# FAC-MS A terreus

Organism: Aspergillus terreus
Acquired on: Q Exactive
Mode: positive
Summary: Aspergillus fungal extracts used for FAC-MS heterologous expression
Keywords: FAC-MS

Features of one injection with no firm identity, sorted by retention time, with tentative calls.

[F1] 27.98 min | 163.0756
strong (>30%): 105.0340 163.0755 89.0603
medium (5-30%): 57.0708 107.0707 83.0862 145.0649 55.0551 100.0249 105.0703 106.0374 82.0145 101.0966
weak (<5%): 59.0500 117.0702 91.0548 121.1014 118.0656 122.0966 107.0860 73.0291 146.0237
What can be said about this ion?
Fragments with one fitting formula: 105.0703 C8H9+, 101.0966 C6H13O+. No confident formula. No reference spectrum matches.

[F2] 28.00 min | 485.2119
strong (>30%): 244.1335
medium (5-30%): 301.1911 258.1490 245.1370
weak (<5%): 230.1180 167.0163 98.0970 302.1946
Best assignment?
No confident formula. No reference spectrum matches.

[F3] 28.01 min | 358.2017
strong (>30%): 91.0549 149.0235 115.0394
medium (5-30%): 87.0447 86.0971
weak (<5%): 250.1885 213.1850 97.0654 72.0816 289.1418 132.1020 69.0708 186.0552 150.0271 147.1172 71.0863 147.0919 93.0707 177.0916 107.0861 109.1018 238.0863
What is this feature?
Fragments with one fitting formula: 115.0394 C5H7O3+, 91.0549 C7H7+, 86.0971 C5H12N+. No confident formula. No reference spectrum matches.

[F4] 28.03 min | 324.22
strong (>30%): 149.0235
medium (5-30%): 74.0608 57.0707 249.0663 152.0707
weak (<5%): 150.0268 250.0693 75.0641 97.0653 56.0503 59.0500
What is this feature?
No confident formula. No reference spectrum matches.

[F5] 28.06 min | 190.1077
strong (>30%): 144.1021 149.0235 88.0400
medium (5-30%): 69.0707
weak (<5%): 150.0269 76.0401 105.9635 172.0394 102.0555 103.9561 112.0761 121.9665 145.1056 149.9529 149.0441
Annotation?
Fragments with one fitting formula: 144.1021 C7H14NO2+, 88.0400 C3H6NO2+. No confident formula. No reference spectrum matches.

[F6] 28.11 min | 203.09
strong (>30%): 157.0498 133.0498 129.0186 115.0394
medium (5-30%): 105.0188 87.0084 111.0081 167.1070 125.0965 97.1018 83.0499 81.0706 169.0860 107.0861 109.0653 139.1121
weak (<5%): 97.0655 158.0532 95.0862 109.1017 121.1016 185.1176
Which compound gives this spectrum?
Fragments with one fitting formula: 157.0498 C7H9O4+, 133.0498 C5H9O4+, 129.0186 C5H5O4+, 125.0965 C8H13O+, 115.0394 C5H7O3+, 109.0653 C7H9O+, 105.0188 C3H5O4+, 97.1018 C7H13+. No confident formula. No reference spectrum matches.

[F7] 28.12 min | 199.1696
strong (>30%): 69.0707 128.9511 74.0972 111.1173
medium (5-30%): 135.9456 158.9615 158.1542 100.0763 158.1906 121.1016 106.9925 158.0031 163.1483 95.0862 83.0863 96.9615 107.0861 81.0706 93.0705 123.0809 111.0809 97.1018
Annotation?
Fragments with one fitting formula: 158.1542 C9H20NO+, 111.1173 C8H15+, 111.0809 C7H11O+, 97.1018 C7H13+, 95.0862 C7H11+. No confident formula. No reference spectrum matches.

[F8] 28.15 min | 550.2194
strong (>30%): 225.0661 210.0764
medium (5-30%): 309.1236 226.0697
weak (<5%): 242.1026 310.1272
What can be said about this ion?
No confident formula. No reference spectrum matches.

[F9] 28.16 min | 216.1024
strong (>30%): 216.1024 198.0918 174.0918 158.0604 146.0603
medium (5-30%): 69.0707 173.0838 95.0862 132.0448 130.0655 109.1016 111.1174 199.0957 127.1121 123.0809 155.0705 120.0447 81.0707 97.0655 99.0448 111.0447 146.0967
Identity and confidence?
Fragments with one fitting formula: 146.0967 C10H12N+, 130.0655 C9H8N+, 123.0809 C8H11O+, 111.0447 C6H7O2+, 95.0862 C7H11+. No confident formula. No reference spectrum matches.

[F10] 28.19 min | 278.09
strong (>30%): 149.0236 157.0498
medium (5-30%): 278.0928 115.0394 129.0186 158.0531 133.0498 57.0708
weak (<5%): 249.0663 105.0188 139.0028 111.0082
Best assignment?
Fragments with one fitting formula: 157.0498 C7H9O4+, 133.0498 C5H9O4+, 129.0186 C5H5O4+, 115.0394 C5H7O3+. No confident formula. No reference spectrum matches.

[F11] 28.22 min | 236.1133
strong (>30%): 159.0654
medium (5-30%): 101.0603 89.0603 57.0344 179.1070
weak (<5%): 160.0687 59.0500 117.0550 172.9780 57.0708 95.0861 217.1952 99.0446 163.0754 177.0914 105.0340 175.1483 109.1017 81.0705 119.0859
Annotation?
Fragments with one fitting formula: 159.0654 C7H11O4+, 101.0603 C5H9O2+, 89.0603 C4H9O2+. No confident formula. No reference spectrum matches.

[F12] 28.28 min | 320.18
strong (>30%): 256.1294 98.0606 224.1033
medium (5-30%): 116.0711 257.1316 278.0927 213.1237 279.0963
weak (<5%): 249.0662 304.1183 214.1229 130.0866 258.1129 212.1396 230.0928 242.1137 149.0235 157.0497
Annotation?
Fragments with one fitting formula: 116.0711 C5H10NO2+, 98.0606 C5H8NO+. No confident formula. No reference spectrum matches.

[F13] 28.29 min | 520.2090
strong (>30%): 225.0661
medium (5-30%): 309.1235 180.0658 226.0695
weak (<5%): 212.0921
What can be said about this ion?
No confident formula. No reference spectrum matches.

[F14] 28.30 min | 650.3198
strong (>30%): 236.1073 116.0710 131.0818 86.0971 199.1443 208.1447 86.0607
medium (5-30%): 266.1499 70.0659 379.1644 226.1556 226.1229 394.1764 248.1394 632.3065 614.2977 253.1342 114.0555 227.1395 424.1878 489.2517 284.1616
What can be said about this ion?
Fragments with one fitting formula: 131.0818 C5H11N2O2+, 116.0710 C5H10NO2+, 114.0555 C5H8NO2+. No confident formula. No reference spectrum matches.

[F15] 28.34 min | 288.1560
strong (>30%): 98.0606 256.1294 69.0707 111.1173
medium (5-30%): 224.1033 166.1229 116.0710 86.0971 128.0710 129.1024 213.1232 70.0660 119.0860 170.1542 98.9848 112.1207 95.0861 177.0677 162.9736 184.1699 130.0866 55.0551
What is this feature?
Fragments with one fitting formula: 170.1542 C10H20NO+, 166.1229 C10H16NO+, 130.0866 C6H12NO2+, 129.1024 C6H13N2O+, 128.0710 C6H10NO2+, 119.0860 C9H11+, 116.0710 C5H10NO2+, 111.1173 C8H15+, 98.0606 C5H8NO+, 95.0861 C7H11+. No confident formula. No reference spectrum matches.

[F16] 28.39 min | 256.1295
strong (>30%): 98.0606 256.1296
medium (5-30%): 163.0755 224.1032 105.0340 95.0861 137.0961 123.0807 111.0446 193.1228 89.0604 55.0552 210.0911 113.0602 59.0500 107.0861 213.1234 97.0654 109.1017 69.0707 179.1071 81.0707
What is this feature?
Fragments with one fitting formula: 137.0961 C9H13O+, 123.0807 C8H11O+, 113.0602 C6H9O2+, 111.0446 C6H7O2+, 109.1017 C8H13+, 107.0861 C8H11+, 98.0606 C5H8NO+, 97.0654 C6H9O+, 95.0861 C7H11+, 89.0604 C4H9O2+. No confident formula. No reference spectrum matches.

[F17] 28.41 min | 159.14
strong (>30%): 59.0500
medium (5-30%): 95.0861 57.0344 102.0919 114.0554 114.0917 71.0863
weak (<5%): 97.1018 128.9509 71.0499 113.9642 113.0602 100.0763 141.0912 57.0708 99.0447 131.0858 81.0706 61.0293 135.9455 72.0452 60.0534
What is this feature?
No confident formula. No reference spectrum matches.

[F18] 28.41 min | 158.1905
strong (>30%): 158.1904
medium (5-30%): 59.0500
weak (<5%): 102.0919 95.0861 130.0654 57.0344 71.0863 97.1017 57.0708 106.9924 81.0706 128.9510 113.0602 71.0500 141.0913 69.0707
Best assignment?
No confident formula. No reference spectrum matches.

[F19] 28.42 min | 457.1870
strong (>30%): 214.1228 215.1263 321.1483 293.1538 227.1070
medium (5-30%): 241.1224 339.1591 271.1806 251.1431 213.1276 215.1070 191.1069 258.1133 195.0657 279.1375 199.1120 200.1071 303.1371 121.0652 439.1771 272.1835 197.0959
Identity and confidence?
Fragments with one fitting formula: 121.0652 C8H9O+. No confident formula. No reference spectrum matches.

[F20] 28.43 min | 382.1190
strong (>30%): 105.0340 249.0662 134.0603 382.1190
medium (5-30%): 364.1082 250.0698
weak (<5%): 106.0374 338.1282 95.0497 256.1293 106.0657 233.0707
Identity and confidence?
No confident formula. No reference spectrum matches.

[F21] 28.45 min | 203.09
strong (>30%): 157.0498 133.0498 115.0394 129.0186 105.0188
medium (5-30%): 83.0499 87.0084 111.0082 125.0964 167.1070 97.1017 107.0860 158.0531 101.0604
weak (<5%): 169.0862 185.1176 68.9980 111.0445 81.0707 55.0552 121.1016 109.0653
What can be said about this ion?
Fragments with one fitting formula: 157.0498 C7H9O4+, 133.0498 C5H9O4+, 129.0186 C5H5O4+, 125.0964 C8H13O+, 115.0394 C5H7O3+, 105.0188 C3H5O4+, 97.1017 C7H13+. No confident formula. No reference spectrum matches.

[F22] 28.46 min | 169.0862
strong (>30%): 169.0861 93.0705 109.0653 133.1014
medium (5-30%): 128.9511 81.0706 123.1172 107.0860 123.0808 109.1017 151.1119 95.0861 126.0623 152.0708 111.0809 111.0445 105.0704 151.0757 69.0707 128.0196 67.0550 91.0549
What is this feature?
Fragments with one fitting formula: 151.0757 C9H11O2+, 123.0808 C8H11O+, 111.0809 C7H11O+, 111.0445 C6H7O2+, 109.1017 C8H13+, 109.0653 C7H9O+, 107.0860 C8H11+, 105.0704 C8H9+, 95.0861 C7H11+, 93.0705 C7H9+. No confident formula. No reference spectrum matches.
